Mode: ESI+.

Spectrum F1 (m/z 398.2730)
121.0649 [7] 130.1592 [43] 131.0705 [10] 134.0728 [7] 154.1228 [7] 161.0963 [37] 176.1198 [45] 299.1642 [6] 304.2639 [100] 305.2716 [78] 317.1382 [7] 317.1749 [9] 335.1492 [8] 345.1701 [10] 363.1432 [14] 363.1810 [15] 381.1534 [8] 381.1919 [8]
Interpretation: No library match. Tentative formulas, best first: C22H40NO3S+, score 0.41. Fragments with one fitting formula: 154.1228 C9H16NO+, 131.0705 C6H11O3+, 130.1592 C8H20N+, 121.0649 C8H9O+. Observed at 6.4 min.

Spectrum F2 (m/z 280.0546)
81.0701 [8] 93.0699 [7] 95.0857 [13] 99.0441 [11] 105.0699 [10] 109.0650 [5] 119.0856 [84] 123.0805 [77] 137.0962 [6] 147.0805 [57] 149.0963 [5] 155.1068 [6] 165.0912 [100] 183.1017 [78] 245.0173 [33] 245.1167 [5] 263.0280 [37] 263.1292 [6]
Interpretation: C10H19BrNO3+; most likely C10H15BrO3 as [M+NH4]+. No structure assigned. Observed at 6.5 min.
Assigned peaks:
- 263.0280: C10H16BrO3+ (NH3 lost)
- 245.0173: C10H14BrO2+ (H2O + NH3 lost)
- 155.1068: C9H15O2+ (CH4BrNO lost)
- 149.0963: C10H13O+ (H6BrNO2 lost)
- 147.0805: C10H11O+ (H8BrNO2 lost)
- 137.0962: C9H13O+ (CH6BrNO2 lost)
- 123.0805: C8H11O+ (C2H8BrNO2 lost)
- 119.0856: C9H11+ (CH8BrNO3 lost)
- 109.0650: C7H9O+ (C3H10BrNO2 lost)
- 105.0699: C8H9+ (C2H10BrNO3 lost)
- 99.0441: C5H7O2+ (C5H12BrNO lost)
- 95.0857: C7H11+ (C3H8BrNO3 lost)
- 93.0699: C7H9+ (C3H10BrNO3 lost)
- 81.0701: C6H9+ (C4H10BrNO3 lost)

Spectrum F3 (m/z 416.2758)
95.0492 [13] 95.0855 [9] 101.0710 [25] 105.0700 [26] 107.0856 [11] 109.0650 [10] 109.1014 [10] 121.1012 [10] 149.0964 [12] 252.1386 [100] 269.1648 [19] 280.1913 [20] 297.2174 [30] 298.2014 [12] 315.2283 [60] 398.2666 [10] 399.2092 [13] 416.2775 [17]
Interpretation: C20H38N3O6+; most likely C20H37N3O6 as [M+H]+. No structure assigned. This scan alone may not settle the call. Observed at 6.6 min.
Assigned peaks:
- 416.2775: precursor
- 398.2666: C20H36N3O5+ (H2O lost)
- 315.2283: C16H31N2O4+ (C4H7NO2 lost)
- 298.2014: C16H28NO4+ (C4H10N2O2 lost)
- 297.2174: C16H29N2O3+ (C4H9NO3 lost)
- 280.1913: C16H26NO3+ (C4H12N2O3 lost)
- 269.1648: C17H21N2O+ (C3H17NO5 lost)
- 149.0964: C10H13O+
- 121.1012: C9H13+
- 109.1014: C8H13+
- 109.0650: C7H9O+
- 107.0856: C8H11+
- 105.0700: C8H9+
- 101.0710: C4H9N2O+
- 95.0855: C7H11+
- 95.0492: C6H7O+

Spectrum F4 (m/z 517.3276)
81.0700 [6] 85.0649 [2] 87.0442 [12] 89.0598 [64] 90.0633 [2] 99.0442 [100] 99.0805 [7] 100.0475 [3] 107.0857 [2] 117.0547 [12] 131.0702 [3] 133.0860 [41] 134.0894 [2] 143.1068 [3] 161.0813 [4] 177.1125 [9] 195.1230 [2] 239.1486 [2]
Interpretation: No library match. No confident formula. Fragments with one fitting formula: 133.0860 C6H13O3+, 117.0547 C5H9O3+, 99.0805 C6H11O+, 99.0442 C5H7O2+, 89.0598 C4H9O2+, 87.0442 C4H7O2+, 81.0700 C6H9+. Possible markers: 133.0860 (polyethylene glycol unit), 89.0598 (polyethylene glycol unit). Observed at 6.6 min.

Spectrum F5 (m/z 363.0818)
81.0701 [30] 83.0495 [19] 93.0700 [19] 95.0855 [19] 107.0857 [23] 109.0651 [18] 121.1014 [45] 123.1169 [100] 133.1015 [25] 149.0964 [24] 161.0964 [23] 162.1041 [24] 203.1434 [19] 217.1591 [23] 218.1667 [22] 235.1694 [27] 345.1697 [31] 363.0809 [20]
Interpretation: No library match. No confident formula. Fragments with one fitting formula: 149.0964 C10H13O+, 133.1015 C10H13+, 123.1169 C9H15+, 121.1014 C9H13+, 109.0651 C7H9O+, 107.0857 C8H11+, 95.0855 C7H11+, 93.0700 C7H9+, 83.0495 C5H7O+, 81.0701 C6H9+. Observed at 6.6 min.

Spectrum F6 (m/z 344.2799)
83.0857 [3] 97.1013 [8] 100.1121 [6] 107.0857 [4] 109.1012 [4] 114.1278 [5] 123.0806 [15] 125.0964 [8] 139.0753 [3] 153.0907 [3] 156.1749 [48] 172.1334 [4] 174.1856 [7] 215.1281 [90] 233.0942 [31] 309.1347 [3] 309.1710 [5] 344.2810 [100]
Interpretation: Best ion formula, uncertain: C19H38NO4+. Observed at 6.6 min.
Assigned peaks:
- 344.2810: precursor
- 215.1281: C11H19O4+ (C8H19N lost)
- 174.1856: C10H24NO+ (C9H14O3 lost)
- 172.1334: C9H18NO2+ (C10H20O2 lost)
- 156.1749: C10H22N+ (C9H16O4 lost)
- 125.0964: C8H13O+
- 123.0806: C8H11O+
- 114.1278: C7H16N+
- 109.1012: C8H13+
- 107.0857: C8H11+
- 100.1121: C6H14N+
- 97.1013: C7H13+

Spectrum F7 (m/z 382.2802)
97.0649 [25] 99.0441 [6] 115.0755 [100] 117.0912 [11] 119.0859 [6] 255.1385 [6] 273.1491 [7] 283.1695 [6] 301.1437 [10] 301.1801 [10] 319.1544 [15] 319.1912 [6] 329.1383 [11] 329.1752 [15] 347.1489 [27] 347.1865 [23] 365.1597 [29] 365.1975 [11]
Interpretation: C18H40NO7+; most likely C18H36O7 as [M+NH4]+. No structure assigned. Much of the strong signal is not assigned to this ion. Observed at 6.6 min.

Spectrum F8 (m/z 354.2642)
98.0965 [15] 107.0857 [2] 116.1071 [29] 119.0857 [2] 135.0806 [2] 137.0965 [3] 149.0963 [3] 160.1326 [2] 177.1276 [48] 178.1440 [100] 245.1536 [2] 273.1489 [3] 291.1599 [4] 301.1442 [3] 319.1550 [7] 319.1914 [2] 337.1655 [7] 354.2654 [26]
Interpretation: C20H36NO4+; most likely C20H35NO4 as [M+H]+. No structure assigned. Class: Benzene and substituted derivatives. Observed at 6.7 min.
Assigned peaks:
- 354.2654: precursor
- 178.1440: C8H20NO3+ (C12H16O lost)
- 177.1276: C12H17O+ (C8H19NO3 lost)
- 116.1071: C6H14NO+
- 98.0965: C6H12N+

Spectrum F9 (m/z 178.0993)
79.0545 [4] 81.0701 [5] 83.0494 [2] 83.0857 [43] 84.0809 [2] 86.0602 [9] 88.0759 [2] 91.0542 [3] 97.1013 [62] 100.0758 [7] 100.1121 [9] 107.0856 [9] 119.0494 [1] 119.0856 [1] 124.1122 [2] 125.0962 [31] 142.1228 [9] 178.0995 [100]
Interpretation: Tentatively 8-chlorooctanamide, NC(=O)CCCCCCCCl (C8H16ClNO, [M+H]+). Class: Fatty Acyls. Observed at 6.7 min.
Assigned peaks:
- 178.0995: precursor
- 142.1228: C8H16NO+ (HCl lost)
- 100.1121: C6H14N+ (C2H3ClO lost)
- 100.0758: C5H10NO+ (C3H7Cl lost)
- 97.1013: C7H13+ (CH4ClNO lost)
- 86.0602: C4H8NO+ (C4H9Cl lost)
- 83.0857: C6H11+ (C2H6ClNO lost)
- 81.0701: C6H9+ (C2H8ClNO lost)
- 79.0545: C6H7+ (C2H10ClNO lost)
Ranked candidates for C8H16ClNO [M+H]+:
- 0.64 8-chlorooctanamide, NC(=O)CCCCCCCCl
- 0.36 other

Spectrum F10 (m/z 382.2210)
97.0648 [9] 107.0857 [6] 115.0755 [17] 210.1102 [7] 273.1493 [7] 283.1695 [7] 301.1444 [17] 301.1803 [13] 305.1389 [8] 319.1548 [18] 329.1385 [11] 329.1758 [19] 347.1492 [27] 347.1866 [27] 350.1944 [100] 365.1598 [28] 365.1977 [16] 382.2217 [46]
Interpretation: Best ion formula, uncertain: C20H32NO6+. This scan alone may not settle the call. Observed at 6.7 min.

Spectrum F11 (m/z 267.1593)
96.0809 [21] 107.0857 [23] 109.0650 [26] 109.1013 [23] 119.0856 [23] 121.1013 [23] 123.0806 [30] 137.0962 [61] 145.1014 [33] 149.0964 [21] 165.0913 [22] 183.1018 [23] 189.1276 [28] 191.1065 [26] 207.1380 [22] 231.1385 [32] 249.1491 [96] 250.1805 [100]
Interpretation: Composition C15H23O4+; not identified further. Observed at 6.8 min.
Assigned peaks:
- 249.1491: C15H21O3+ (H2O lost)
- 231.1385: C15H19O2+ (2 H2O lost)
- 207.1380: C13H19O2+ (C2H4O2 lost)
- 191.1065: C12H15O2+ (C3H8O2 lost)
- 189.1276: C13H17O+ (C2H6O3 lost)
- 183.1018: C10H15O3+ (C5H8O lost)
- 165.0913: C10H13O2+ (C5H10O2 lost)
- 149.0964: C10H13O+ (C5H10O3 lost)
- 145.1014: C11H13+ (C4H10O4 lost)
- 137.0962: C9H13O+ (C6H10O3 lost)
- 123.0806: C8H11O+ (C7H12O3 lost)
- 121.1013: C9H13+ (C6H10O4 lost)
- 119.0856: C9H11+ (C6H12O4 lost)
- 109.1013: C8H13+ (C7H10O4 lost)
- 109.0650: C7H9O+ (C8H14O3 lost)
- 107.0857: C8H11+ (C7H12O4 lost)

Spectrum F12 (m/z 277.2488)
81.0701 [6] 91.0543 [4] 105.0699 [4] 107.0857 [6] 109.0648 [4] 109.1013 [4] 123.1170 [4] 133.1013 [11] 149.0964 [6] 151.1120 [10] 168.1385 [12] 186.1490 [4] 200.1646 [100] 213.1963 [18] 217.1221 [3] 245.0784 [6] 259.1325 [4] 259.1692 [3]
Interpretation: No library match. Tentative formulas, best first: C14H33N2O3+, score 0.27. Observed at 6.9 min.

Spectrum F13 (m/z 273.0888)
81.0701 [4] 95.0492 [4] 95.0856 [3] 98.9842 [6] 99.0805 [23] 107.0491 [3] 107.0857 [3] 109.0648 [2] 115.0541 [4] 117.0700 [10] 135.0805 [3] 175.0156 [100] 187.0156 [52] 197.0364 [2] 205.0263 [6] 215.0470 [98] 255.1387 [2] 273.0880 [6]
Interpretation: Best ion formula, uncertain: C12H18O5P+. Observed at 6.9 min.
Assigned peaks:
- 273.0880: precursor
- 215.0470: C9H12O4P+ (C3H6O lost)
- 205.0263: C7H10O5P+ (C5H8 lost)
- 187.0156: C7H8O4P+ (C5H10O lost)
- 175.0156: C6H8O4P+ (C6H10O lost)
- 117.0700: C9H9+ (C3H9O5P lost)
- 99.0805: C6H11O+ (C6H7O4P lost)
- 98.9842: H4O4P+ (C12H14O lost)
- 95.0492: C6H7O+ (C6H11O4P lost)

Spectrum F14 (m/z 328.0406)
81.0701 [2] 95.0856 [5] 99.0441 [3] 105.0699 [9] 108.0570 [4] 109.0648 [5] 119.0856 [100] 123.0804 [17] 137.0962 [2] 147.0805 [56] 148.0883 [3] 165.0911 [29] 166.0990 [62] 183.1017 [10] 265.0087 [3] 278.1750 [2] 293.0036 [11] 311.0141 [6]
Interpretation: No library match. Tentative formulas, best first: C14H15ClNO4S+, score 0.39. Neutral losses: H2O + NH3 to 293.0036. Fragments with one fitting formula: 123.0804 C8H11O+, 119.0856 C9H11+, 109.0648 C7H9O+, 105.0699 C8H9+. Observed at 7.0 min.

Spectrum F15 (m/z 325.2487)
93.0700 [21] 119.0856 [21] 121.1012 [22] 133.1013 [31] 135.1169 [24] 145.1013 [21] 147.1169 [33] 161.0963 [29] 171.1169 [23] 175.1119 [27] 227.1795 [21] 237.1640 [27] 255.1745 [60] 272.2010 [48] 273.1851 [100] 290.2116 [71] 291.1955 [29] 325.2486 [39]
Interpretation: C18H33N2O3+; most likely C18H32N2O3 as [M+H]+. No structure assigned. This scan alone may not settle the call. Observed at 7.0 min.
Assigned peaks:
- 325.2486: precursor
- 290.2116: C18H28NO2+ (H2O + NH3 lost)
- 272.2010: C18H26NO+ (2 H2O + NH3 lost)
- 227.1795: C17H23+ (CH10N2O3 lost)
- 175.1119: C12H15O+ (C6H18N2O2 lost)
- 171.1169: C13H15+ (C5H18N2O3 lost)
- 161.0963: C11H13O+ (C7H20N2O2 lost)
- 147.1169: C11H15+ (C7H18N2O3 lost)
- 145.1013: C11H13+ (C7H20N2O3 lost)
- 135.1169: C10H15+ (C8H18N2O3 lost)
- 133.1013: C10H13+ (C8H20N2O3 lost)
- 121.1012: C9H13+
- 119.0856: C9H11+
- 93.0700: C7H9+

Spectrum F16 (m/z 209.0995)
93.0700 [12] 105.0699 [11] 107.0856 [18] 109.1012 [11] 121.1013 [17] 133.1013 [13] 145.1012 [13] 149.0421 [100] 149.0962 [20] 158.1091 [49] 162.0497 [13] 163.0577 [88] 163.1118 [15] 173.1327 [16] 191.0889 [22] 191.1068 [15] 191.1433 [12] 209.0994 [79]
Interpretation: C12H17OS+; most likely C12H16OS as [M+H]+. No structure assigned. Observed at 7.0 min.
Assigned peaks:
- 209.0994: precursor
- 191.0889: C12H15S+ (H2O lost)
- 163.1118: C11H15O+ (CH2S lost)
- 163.0577: C10H11S+ (C2H6O lost)
- 162.0497: C10H10S+•
- 158.1091: C12H14+•
- 149.0962: C10H13O+ (C2H4S lost)
- 149.0421: C9H9S+ (C3H8O lost)
- 145.1012: C11H13+ (CH4OS lost)
- 133.1013: C10H13+ (C2H4OS lost)
- 121.1013: C9H13+ (C3H4OS lost)
- 109.1012: C8H13+ (C4H4OS lost)
- 107.0856: C8H11+ (C4H6OS lost)
- 105.0699: C8H9+ (C4H8OS lost)
- 93.0700: C7H9+ (C5H8OS lost)

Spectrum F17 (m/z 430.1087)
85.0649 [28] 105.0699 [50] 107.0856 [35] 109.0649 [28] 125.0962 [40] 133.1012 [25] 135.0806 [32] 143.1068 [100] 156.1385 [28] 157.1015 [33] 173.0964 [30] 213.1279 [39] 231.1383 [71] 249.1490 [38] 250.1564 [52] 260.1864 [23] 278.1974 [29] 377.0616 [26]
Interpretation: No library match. Tentative formulas, best first: C12H26NNaO12P+, score 0.22. Fragments with one fitting formula: 157.1015 C12H13+, 156.1385 C9H18NO+, 143.1068 C8H15O2+, 135.0806 C9H11O+, 133.1012 C10H13+, 125.0962 C8H13O+, 109.0649 C7H9O+, 107.0856 C8H11+, 105.0699 C8H9+, 85.0649 C5H9O+. Observed at 7.0 min.

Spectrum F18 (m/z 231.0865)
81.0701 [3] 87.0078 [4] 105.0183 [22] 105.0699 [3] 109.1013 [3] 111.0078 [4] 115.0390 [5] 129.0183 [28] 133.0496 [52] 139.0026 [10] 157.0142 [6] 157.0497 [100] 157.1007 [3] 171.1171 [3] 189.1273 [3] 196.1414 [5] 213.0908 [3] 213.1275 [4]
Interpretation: C10H15O6+; most likely C10H14O6 as [M+H]+. No structure assigned. Observed at 7.0 min.
Assigned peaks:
- 157.0497: C7H9O4+ (C3H6O2 lost)
- 157.0142: C6H5O5+ (C4H10O lost)
- 133.0496: C5H9O4+ (C5H6O2 lost)
- 129.0183: C5H5O4+ (C5H10O2 lost)
- 115.0390: C5H7O3+ (C5H8O3 lost)
- 111.0078: C5H3O3+ (C5H12O3 lost)
- 105.0183: C3H5O4+ (C7H10O2 lost)
Ranked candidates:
- 0.07 5-ethoxy-3-ethoxycarbonyl-3-hydroxy-5-oxopentanoic acid, CCOC(=O)CC(O)(CC(=O)O)C(=O)OCC as [M+H-H2O]+
- 0.06 CCOC(=O)CC(=O)CC(=O)C(=O)OCC as [M+H]+ (in silico)
- 0.05 CCOC(=O)CC(O)(CC(=O)OCC)C(=O)O as [M+H-H2O]+
- 0.82 other

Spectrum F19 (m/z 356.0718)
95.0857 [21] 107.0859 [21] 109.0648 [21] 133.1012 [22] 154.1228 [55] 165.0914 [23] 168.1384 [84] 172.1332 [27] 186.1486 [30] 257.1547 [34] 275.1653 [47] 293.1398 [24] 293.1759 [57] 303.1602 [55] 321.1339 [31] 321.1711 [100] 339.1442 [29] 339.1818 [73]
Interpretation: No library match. No confident formula. Fragments with one fitting formula: 154.1228 C9H16NO+, 133.1012 C10H13+, 109.0648 C7H9O+, 107.0859 C8H11+, 95.0857 C7H11+. Observed at 7.0 min.

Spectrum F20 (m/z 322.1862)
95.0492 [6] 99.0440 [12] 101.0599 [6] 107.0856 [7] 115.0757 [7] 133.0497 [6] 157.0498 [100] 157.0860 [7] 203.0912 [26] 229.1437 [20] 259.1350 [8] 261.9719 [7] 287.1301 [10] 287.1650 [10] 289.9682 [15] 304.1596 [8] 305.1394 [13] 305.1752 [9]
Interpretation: C14H28NO7+; most likely C14H24O7 as [M+NH4]+. No structure assigned. Observed at 7.0 min.
Assigned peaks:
- 229.1437: C12H21O4+ (C2H7NO3 lost)
- 203.0912: C9H15O5+ (C5H13NO2 lost)
- 157.0860: C8H13O3+ (C6H15NO4 lost)
- 157.0498: C7H9O4+ (C7H19NO3 lost)
- 133.0497: C5H9O4+ (C9H19NO3 lost)
- 115.0757: C6H11O2+
- 107.0856: C8H11+
- 101.0599: C5H9O2+
- 99.0440: C5H7O2+
- 95.0492: C6H7O+

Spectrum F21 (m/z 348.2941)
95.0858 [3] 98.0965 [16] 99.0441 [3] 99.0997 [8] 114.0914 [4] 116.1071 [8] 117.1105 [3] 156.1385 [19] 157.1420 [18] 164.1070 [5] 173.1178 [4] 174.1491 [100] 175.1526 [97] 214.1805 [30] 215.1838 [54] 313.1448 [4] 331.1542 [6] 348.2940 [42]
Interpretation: Best ion formula, uncertain: C18H39N2O4+. The selected precursor is its M+1 isotope peak. Observed at 7.0 min.

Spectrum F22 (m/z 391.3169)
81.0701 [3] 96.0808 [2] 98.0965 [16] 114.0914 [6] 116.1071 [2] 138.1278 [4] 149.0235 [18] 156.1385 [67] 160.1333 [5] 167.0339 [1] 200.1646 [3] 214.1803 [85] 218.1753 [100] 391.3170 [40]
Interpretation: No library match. Tentative formulas, best first: C20H43N2O5+, score 0.87. Assuming C20H43N2O5+: main product ions: 218.1753 C11H24NO3+, 214.1803 C12H24NO2+, 160.1333 C8H18NO2+, 156.1385 C9H18NO+, 138.1278 C9H16N+, 114.0914 C6H12NO+, 98.0965 C6H12N+. Observed at 7.0 min.

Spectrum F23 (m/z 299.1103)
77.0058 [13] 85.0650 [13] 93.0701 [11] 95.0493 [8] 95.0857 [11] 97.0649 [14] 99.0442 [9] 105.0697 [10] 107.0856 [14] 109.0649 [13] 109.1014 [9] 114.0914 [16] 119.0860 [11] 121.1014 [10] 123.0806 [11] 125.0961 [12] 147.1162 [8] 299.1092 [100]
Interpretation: Composition C12H20NaO7+; not identified further. Another ion of the same compound would help confirm this. Observed at 7.0 min.
Assigned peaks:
- 299.1092: precursor
- 147.1162: C11H15+ (CH5NaO7 lost)
- 125.0961: C8H13O+ (C4H7NaO6 lost)
- 123.0806: C8H11O+ (C4H9NaO6 lost)
- 121.1014: C9H13+ (C3H7NaO7 lost)
- 119.0860: C9H11+ (C3H9NaO7 lost)
- 109.1014: C8H13+ (C4H7NaO7 lost)
- 109.0649: C7H9O+ (C5H11NaO6 lost)
- 107.0856: C8H11+ (C4H9NaO7 lost)
- 105.0697: C8H9+ (C4H11NaO7 lost)
- 99.0442: C5H7O2+
- 97.0649: C6H9O+
- 95.0857: C7H11+
- 95.0493: C6H7O+
- 93.0701: C7H9+
- 85.0650: C5H9O+

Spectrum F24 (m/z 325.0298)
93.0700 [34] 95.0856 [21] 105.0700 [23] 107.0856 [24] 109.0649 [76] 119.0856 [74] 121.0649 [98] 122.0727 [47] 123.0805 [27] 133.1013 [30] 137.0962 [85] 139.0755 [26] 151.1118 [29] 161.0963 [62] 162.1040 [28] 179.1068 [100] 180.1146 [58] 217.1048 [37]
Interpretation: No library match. No confident formula. Fragments with one fitting formula: 123.0805 C8H11O+, 121.0649 C8H9O+, 119.0856 C9H11+, 109.0649 C7H9O+, 107.0856 C8H11+, 105.0700 C8H9+, 95.0856 C7H11+, 93.0700 C7H9+. Observed at 7.1 min.

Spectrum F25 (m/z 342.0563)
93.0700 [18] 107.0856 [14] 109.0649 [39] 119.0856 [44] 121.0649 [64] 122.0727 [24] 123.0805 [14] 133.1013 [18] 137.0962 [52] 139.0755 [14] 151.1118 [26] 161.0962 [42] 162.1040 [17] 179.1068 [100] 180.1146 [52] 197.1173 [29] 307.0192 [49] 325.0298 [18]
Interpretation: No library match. Tentative formulas, best first: C15H17ClNO4S+, score 0.41. Neutral losses: NH3 to 325.0298, H2O + NH3 to 307.0192. Fragments with one fitting formula: 139.0755 C8H11O2+, 137.0962 C9H13O+, 133.1013 C10H13+, 123.0805 C8H11O+, 121.0649 C8H9O+, 119.0856 C9H11+, 109.0649 C7H9O+, 107.0856 C8H11+, 93.0700 C7H9+. Observed at 7.1 min.

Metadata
Source given for the study: environmental samples
MS platform: Q Exactive
Study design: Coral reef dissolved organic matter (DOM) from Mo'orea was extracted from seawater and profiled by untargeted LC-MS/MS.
This injection: material: seawater DOM (PPL extract); setting: coral reef, Mo'orea; method: Q Exactive LC-MS/MS, PPL extract
Dataset: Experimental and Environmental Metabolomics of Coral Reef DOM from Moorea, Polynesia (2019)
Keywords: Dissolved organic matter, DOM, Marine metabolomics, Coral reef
